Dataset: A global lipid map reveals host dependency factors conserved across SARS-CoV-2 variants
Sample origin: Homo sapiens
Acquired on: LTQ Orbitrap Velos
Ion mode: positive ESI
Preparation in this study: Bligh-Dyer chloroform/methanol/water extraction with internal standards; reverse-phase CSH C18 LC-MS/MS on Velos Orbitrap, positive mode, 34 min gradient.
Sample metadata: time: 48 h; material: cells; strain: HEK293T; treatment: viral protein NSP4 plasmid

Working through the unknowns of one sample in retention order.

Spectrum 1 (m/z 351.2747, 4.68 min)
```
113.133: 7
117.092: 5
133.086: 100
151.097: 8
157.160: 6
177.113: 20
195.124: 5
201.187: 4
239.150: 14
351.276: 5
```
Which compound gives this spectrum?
Likely 3,6,9,12,15-Pentaoxatricosan-1-ol, CCCCCCCCOCCOCCOCCOCCOCCO (C18H38O6, [M+H]+). Likely class: Organooxygen compounds.
Assigned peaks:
  113.133 = C8H17+ (piece *CCCCCCCC)
  117.092 = C6H13O2+
  133.086 = C6H13O3+ (piece *CCOCCOCCO)
  151.097 = C6H15O4+ (piece *OCCOCCOCCO)
  177.113 = C8H17O4+ (piece *CCOCCOCCOCCO)
  195.124 = C8H19O5+ (piece *OCCOCCOCCOCCO)
  239.150 = C10H23O6+ (piece *OCCOCCOCCOCCOCCO)
  351.276 = C18H39O6+ (precursor)
Structure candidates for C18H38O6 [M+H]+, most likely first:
  3,6,9,12,15-Pentaoxatricosan-1-ol, CCCCCCCCOCCOCCOCCOCCOCCO: 70%
  something else: 30%

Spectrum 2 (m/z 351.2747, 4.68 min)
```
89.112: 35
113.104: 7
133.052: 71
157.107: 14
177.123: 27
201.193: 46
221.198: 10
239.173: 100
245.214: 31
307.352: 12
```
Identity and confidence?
The ion is C18H39O6+. This scan alone may not settle the call. Much of the strong signal is not assigned to this ion.

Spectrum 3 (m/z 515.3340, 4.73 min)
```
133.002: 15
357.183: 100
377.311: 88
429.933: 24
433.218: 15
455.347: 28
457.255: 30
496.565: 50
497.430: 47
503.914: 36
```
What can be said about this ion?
The ion is C26H47N2O8+. This ion alone may not settle the call. Much of the strong signal is not assigned to this ion.

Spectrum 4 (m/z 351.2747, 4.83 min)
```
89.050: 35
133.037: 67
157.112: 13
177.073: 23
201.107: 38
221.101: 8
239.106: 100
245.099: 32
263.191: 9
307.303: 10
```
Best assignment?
The ion is C18H39O6+. This scan alone may not settle the call. Much of the strong signal is not assigned to this ion.

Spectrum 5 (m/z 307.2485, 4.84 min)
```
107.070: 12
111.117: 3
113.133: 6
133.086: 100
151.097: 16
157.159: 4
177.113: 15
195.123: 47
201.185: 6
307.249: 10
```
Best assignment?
Likely CCCCCCCCOCCOCCOCCOCCO (C16H34O5, [M+H]+). Likely class: Organooxygen compounds.
Assigned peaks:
  107.070 = C4H11O3+ (piece *OCCOCCO)
  113.133 = C8H17+ (piece *CCCCCCCC)
  133.086 = C6H13O3+ (piece *CCOCCOCCO)
  151.097 = C6H15O4+ (piece *OCCOCCOCCO)
  157.159 = C10H21O+ (piece *CCOCCCCCCCC)
  177.113 = C8H17O4+ (piece *CCOCCOCCOCCO)
  195.123 = C8H19O5+ (piece *OCCOCCOCCOCCO)
  201.185 = C12H25O2+ (piece *CCOCCOCCCCCCCC)
  307.249 = C16H35O5+ (precursor)
Structure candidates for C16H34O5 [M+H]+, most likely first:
  CCCCCCCCOCCOCCOCCOCCO: 82%
  something else: 18%

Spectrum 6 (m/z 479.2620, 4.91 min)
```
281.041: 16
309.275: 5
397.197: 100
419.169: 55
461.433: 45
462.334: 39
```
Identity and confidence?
Ion formula probably C24H40NaO8+. This ion alone may not settle the call.

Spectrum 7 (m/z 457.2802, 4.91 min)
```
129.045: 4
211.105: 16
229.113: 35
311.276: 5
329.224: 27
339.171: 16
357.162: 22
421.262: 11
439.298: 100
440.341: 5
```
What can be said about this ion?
Ion formula probably C24H41O8+. This scan alone may not settle the call. Much of the strong signal is not assigned to this ion.

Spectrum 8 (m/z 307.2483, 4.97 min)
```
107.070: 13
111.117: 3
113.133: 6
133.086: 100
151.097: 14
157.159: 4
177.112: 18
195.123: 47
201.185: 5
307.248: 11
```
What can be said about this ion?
Likely CCCCCCCCOCCOCCOCCOCCO (C16H34O5, [M+H]+). Likely class: Organooxygen compounds.
Assigned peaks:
  107.070 = C4H11O3+ (piece *OCCOCCO)
  113.133 = C8H17+ (piece *CCCCCCCC)
  133.086 = C6H13O3+ (piece *CCOCCOCCO)
  151.097 = C6H15O4+ (piece *OCCOCCOCCO)
  157.159 = C10H21O+ (piece *CCOCCCCCCCC)
  177.112 = C8H17O4+ (piece *CCOCCOCCOCCO)
  195.123 = C8H19O5+ (piece *OCCOCCOCCOCCO)
  201.185 = C12H25O2+ (piece *CCOCCOCCCCCCCC)
  307.248 = C16H35O5+ (precursor)
Structure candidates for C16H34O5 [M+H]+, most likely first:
  CCCCCCCCOCCOCCOCCOCCO: 82%
  something else: 18%

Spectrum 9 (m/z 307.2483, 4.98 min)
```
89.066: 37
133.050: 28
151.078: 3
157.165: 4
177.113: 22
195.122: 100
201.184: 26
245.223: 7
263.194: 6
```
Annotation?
Ion formula probably C16H35O5+.

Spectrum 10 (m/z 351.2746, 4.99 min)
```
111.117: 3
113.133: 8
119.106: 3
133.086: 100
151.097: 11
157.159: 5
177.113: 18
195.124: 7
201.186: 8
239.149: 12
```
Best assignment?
[M+H]+ of C18H38O6; best candidate, uncertain: 3,6,9,12,15-Pentaoxatricosan-1-ol, CCCCCCCCOCCOCCOCCOCCOCCO. Likely class: Organooxygen compounds.
Assigned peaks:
  113.133 = C8H17+
  133.086 = C6H13O3+
  151.097 = C6H15O4+
  157.159 = C10H21O+
  177.113 = C8H17O4+
  195.124 = C8H19O5+
  201.186 = C12H25O2+
  239.149 = C10H23O6+
Structure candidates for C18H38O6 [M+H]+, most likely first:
  3,6,9,12,15-Pentaoxatricosan-1-ol, CCCCCCCCOCCOCCOCCOCCOCCO: 70%
  something else: 30%

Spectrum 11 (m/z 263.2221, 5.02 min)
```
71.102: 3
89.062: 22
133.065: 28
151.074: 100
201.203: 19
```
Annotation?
The ion is C14H31O4+. This scan alone may not settle the call. Much of the strong signal is not assigned to this ion.

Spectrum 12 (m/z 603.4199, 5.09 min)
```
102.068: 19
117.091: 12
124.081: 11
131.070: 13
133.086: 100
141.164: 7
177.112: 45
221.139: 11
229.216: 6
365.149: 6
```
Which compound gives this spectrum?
Small ions: 141.164 C10H21+, 133.086 C6H13O3+, 117.091 C6H13O2+. Possible markers: 133.086 (polyethylene glycol unit).

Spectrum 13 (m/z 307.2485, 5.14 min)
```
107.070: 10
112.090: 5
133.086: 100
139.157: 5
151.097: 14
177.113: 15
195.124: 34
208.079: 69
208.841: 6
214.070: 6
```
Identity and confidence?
Likely CCCCCCCCOCCOCCOCCOCCO (C16H34O5, [M+H]+). Likely class: Organooxygen compounds.
Assigned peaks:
  107.070 = C4H11O3+ (piece *OCCOCCO)
  133.086 = C6H13O3+ (piece *CCOCCOCCO)
  151.097 = C6H15O4+ (piece *OCCOCCOCCO)
  177.113 = C8H17O4+ (piece *CCOCCOCCOCCO)
  195.124 = C8H19O5+ (piece *OCCOCCOCCOCCO)
Structure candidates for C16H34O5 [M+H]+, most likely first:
  CCCCCCCCOCCOCCOCCOCCO: 79%
  something else: 21%

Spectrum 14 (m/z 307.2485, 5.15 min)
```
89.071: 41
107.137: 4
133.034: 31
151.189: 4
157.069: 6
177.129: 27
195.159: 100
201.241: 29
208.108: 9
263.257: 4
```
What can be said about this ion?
The ion is C16H35O5+. This scan alone may not settle the call.

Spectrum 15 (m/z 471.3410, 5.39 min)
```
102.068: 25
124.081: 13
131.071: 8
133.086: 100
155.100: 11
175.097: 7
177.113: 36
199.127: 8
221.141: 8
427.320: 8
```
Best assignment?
Small ions: 133.086 C6H13O3+, 131.071 C6H11O3+. Possible markers: 133.086 (polyethylene glycol unit).

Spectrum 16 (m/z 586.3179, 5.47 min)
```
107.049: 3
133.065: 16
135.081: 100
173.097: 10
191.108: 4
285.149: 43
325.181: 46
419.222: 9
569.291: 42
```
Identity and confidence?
[M+NH4]+ of C36H40O6; a weak lead is CC(C)(c1ccc(O)cc1)c1ccc(OCC(O)COc2ccc(C(C)(C)c3ccc(OCC4CO4)cc3)cc2)cc1 or something close to it. Likely class: Benzene and substituted derivatives.
Assigned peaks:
  133.065 = C9H9O+
  135.081 = C9H11O+
  173.097 = C12H13O+
  285.149 = C18H21O3+
  325.181 = C21H25O3+
  419.222 = C27H31O4+
  569.291 = C36H41O6+
Structure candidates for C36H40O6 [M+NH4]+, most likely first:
  CC(C)(c1ccc(O)cc1)c1ccc(OCC(O)COc2ccc(C(C)(C)c3ccc(OCC4CO4)cc3)cc2)cc1: 39%
  CC1(C)c2ccc(cc2)OCC(O)COc2ccc(cc2)C(C)(C)c2ccc(cc2)OCC(O)COc2ccc1cc2: 32%
  something else: 29%

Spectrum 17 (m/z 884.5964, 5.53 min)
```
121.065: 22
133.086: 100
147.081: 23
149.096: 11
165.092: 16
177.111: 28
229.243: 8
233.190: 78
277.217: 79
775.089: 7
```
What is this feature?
Ion formula probably C44H86NO16+.
Assigned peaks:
  121.065 = C8H9O+
  133.086 = C6H13O3+
  147.081 = C10H11O+
  149.096 = C10H13O+
  165.092 = C10H13O2+
  233.190 = C16H25O+
  277.217 = C18H29O2+
Structure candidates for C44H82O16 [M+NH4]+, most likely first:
  CC(C)(C)CC(C)(C)c1ccc(OCCOCCOCCOCCOCCOCCOCCOCCOCCOCCOCCOCCOCCOCCOCCO)cc1: 42%
  CCCCCCCCc1ccc(OCCOCCOCCOCCOCCOCCOCCOCCOCCOCCOCCOCCOCCOCCOCCO)cc1: 12%
  something else: 46%

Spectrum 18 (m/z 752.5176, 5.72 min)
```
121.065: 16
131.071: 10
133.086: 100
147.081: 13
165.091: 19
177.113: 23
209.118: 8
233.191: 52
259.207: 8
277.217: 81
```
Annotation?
[M+NH4]+ of C38H70O13; a weak lead is CC(C)(C)CC(C)(C)c1ccc(OCCOCCOCCOCCOCCOCCOCCOCCOCCOCCOCCOCCO)cc1 or something close to it.
Assigned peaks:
  121.065 = C8H9O+
  131.071 = C6H11O3+
  133.086 = C6H13O3+
  147.081 = C10H11O+
  165.091 = C10H13O2+
  177.113 = C8H17O4+
  209.118 = C12H17O3+
  233.191 = C16H25O+
  259.207 = C18H27O+
  277.217 = C18H29O2+
Structure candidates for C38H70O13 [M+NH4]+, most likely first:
  CC(C)(C)CC(C)(C)c1ccc(OCCOCCOCCOCCOCCOCCOCCOCCOCCOCCOCCOCCO)cc1: 42%
  CCCCCCCCc1ccc(OCCOCCOCCOCCOCCOCCOCCOCCOCCOCCOCCOCCO)cc1: 17%
  something else: 41%

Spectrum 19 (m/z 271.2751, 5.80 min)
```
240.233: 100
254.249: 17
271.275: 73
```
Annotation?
[M+H]+ of C16H34N2O; a weak lead is N-[3-(methylamino)propyl]dodecanamide, CCCCCCCCCCCC(=O)NCCCNC or something close to it.
Assigned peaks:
  240.233 = C15H30NO+
  254.249 = C16H32NO+
  271.275 = C16H35N2O+ (precursor)
Structure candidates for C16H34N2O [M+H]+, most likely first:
  N-[3-(methylamino)propyl]dodecanamide, CCCCCCCCCCCC(=O)NCCCNC: 67%
  something else: 33%

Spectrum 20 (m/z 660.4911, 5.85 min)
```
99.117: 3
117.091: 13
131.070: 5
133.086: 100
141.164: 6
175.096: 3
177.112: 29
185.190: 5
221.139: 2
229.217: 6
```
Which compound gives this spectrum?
[M+NH4]+ of C32H66O12; a weak lead is CCCCCCCCCCOCCOCCOCCOCCOCCOCCOCCOCCOCCOCCOCCO or something close to it. Likely class: Organooxygen compounds.
Assigned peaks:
  117.091 = C6H13O2+
  131.070 = C6H11O3+
  133.086 = C6H13O3+
  141.164 = C10H21+
  177.112 = C8H17O4+
  185.190 = C12H25O+
  229.217 = C14H29O2+
Structure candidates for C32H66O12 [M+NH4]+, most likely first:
  CCCCCCCCCCOCCOCCOCCOCCOCCOCCOCCOCCOCCOCCOCCO: 66%
  CC(C)CCCCCCCOCCOCCOCCOCCOCCOCCOCCOCCOCCOCCOCCO: 3%
  something else: 31%

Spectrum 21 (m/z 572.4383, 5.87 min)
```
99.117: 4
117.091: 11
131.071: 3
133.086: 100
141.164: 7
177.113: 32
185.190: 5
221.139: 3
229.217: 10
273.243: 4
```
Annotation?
[M+NH4]+ of C28H58O10; a weak lead is CCCCCCCCCCOCCOCCOCCOCCOCCOCCOCCOCCOCCO or something close to it. Likely class: Organooxygen compounds.
Assigned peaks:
  99.117 = C7H15+
  117.091 = C6H13O2+
  133.086 = C6H13O3+
  141.164 = C10H21+
  177.113 = C8H17O4+
  185.190 = C12H25O+
  229.217 = C14H29O2+
Structure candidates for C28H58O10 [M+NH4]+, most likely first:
  CCCCCCCCCCOCCOCCOCCOCCOCCOCCOCCOCCOCCO: 50%
  CC(C)CCCCCCCOCCOCCOCCOCCOCCOCCOCCOCCOCCO: 5%
  something else: 45%

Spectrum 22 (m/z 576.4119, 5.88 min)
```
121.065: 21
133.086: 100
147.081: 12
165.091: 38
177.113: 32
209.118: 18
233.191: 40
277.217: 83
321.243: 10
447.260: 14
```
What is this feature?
[M+NH4]+ of C30H54O9; best candidate, uncertain: Anapoe-X-114, CC(C)(C)CC(C)(C)c1ccc(OCCOCCOCCOCCOCCOCCOCCOCCO)cc1. Likely class: Benzene and substituted derivatives.
Assigned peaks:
  121.065 = C8H9O+
  133.086 = C6H13O3+
  147.081 = C10H11O+
  165.091 = C10H13O2+
  177.113 = C8H17O4+
  209.118 = C12H17O3+
  233.191 = C16H25O+
  277.217 = C18H29O2+
  447.260 = C22H39O9+
Structure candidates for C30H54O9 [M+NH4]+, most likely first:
  Anapoe-X-114, CC(C)(C)CC(C)(C)c1ccc(OCCOCCOCCOCCOCCOCCOCCOCCO)cc1: 61%
  something else: 39%

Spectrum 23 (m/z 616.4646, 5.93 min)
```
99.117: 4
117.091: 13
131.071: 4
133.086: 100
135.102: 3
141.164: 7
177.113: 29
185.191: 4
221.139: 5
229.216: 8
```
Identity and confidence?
[M+NH4]+ of C30H62O11; a weak lead is CCCCCCCCCCOCCOCCOCCOCCOCCOCCOCCOCCOCCOCCO or something close to it. Likely class: Organooxygen compounds.
Assigned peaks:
  99.117 = C7H15+
  117.091 = C6H13O2+
  131.071 = C6H11O3+
  133.086 = C6H13O3+
  141.164 = C10H21+
  177.113 = C8H17O4+
  185.191 = C12H25O+
  221.139 = C10H21O5+
  229.216 = C14H29O2+
Structure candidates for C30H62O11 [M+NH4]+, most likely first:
  CCCCCCCCCCOCCOCCOCCOCCOCCOCCOCCOCCOCCOCCO: 59%
  something else: 41%

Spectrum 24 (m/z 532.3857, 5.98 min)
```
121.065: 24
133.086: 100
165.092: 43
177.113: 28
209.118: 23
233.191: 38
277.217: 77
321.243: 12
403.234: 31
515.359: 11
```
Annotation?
Likely CC(C)(C)CC(C)(C)c1ccc(OCCOCCOCCOCCOCCOCCOCCO)cc1 (C28H50O8, [M+NH4]+). Likely class: Benzene and substituted derivatives.
Assigned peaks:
  121.065 = C8H9O+
  165.092 = C10H13O2+
  209.118 = C12H17O3+
  233.191 = C16H25O+ (piece *CCOc1ccc(C(C)(C)CC(C)(C)C)cc1)
  277.217 = C18H29O2+ (piece *CCOCCOc1ccc(C(C)(C)CC(C)(C)C)cc1)
  403.234 = C20H35O8+ (piece *c1ccc(OCCOCCOCCOCCOCCOCCOCCO)cc1)
  515.359 = C28H51O8+
Structure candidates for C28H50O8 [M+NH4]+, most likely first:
  CC(C)(C)CC(C)(C)c1ccc(OCCOCCOCCOCCOCCOCCOCCO)cc1: 74%
  something else: 26%

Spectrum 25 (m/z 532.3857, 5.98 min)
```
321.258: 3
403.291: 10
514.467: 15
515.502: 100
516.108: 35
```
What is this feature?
The ion is C28H54NO8+. This scan alone may not settle the call. Much of the strong signal is not assigned to this ion.

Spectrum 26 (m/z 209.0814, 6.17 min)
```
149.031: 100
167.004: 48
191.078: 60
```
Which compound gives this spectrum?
Ion formula probably C11H13O4+. This scan alone may not settle the call. Much of the strong signal is not assigned to this ion.

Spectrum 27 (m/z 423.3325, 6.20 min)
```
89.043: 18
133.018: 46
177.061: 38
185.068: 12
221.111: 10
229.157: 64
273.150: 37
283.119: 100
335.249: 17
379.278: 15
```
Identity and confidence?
Ion formula probably C22H47O7+. This scan alone may not settle the call. Much of the strong signal is not assigned to this ion.

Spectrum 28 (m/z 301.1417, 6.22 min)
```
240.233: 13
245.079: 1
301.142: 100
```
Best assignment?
Ion formula probably C16H22NaO4+. This scan alone may not settle the call.

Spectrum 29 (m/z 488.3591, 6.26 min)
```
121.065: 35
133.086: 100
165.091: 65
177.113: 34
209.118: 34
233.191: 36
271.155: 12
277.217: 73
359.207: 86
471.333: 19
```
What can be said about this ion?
Likely CC(C)(C)CC(C)(C)c1ccc(OCCOCCOCCOCCOCCOCCO)cc1 (C26H46O7, [M+NH4]+). Likely class: Benzene and substituted derivatives.
Assigned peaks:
  121.065 = C8H9O+
  165.091 = C10H13O2+
  209.118 = C12H17O3+
  233.191 = C16H25O+ (piece *CCOc1ccc(C(C)(C)CC(C)(C)C)cc1)
  271.155 = C14H23O5+
  359.207 = C18H31O7+ (piece *c1ccc(OCCOCCOCCOCCOCCOCCO)cc1)
  471.333 = C26H47O7+
Structure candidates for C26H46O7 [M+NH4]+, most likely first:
  CC(C)(C)CC(C)(C)c1ccc(OCCOCCOCCOCCOCCOCCO)cc1: 73%
  something else: 27%

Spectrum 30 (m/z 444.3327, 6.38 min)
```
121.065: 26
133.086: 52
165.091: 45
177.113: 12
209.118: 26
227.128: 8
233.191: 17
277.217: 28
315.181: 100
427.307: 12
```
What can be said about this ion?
Likely CC(C)(C)CC(C)(C)c1ccc(OCCOCCOCCOCCOCCO)cc1 (C24H42O6, [M+NH4]+). Likely class: Benzene and substituted derivatives.
Assigned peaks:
  121.065 = C8H9O+
  165.091 = C10H13O2+
  209.118 = C12H17O3+
  227.128 = C12H19O4+
  233.191 = C16H25O+ (piece *CCOc1ccc(C(C)(C)CC(C)(C)C)cc1)
  315.181 = C16H27O6+ (piece *c1ccc(OCCOCCOCCOCCOCCO)cc1)
  427.307 = C24H43O6+
Structure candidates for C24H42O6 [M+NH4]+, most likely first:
  CC(C)(C)CC(C)(C)c1ccc(OCCOCCOCCOCCOCCO)cc1: 71%
  CCCCCC(C)(C)c1ccc(OCCOCCOCCOCCOCCO)cc1: 4%
  something else: 25%

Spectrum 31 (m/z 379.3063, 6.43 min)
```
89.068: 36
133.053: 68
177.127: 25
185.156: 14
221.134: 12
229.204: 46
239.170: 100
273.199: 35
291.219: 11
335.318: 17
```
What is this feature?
The ion is C20H43O6+. This scan alone may not settle the call. Much of the strong signal is not assigned to this ion.

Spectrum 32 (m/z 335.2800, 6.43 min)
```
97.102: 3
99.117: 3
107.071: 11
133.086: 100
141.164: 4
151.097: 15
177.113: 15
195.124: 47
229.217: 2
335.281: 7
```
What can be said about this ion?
[M+H]+ of C18H38O5; a weak lead is 2-[2-[2-(2-decoxyethoxy)ethoxy]ethoxy]ethanol, CCCCCCCCCCOCCOCCOCCOCCO or something close to it. Likely class: Organooxygen compounds.
Assigned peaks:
  107.071 = C4H11O3+
  141.164 = C10H21+
  151.097 = C6H15O4+
  195.124 = C8H19O5+
  335.281 = C18H39O5+ (precursor)
Structure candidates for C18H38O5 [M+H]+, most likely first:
  2-[2-[2-(2-decoxyethoxy)ethoxy]ethoxy]ethanol, CCCCCCCCCCOCCOCCOCCOCCO: 63%
  2-[2-[2-[2-(8-methylnonoxy)ethoxy]ethoxy]ethoxy]ethanol, CC(C)CCCCCCCOCCOCCOCCOCCO: 5%
  something else: 32%

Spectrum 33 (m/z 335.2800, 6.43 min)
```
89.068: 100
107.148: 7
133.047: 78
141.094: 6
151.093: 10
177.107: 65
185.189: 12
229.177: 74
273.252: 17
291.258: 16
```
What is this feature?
The ion is C18H39O5+. This scan alone may not settle the call. Much of the strong signal is not assigned to this ion.

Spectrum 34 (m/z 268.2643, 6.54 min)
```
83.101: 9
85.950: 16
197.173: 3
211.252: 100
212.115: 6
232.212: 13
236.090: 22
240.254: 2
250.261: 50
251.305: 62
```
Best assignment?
Ion formula probably C17H34NO+. This scan alone may not settle the call. Much of the strong signal is not assigned to this ion.
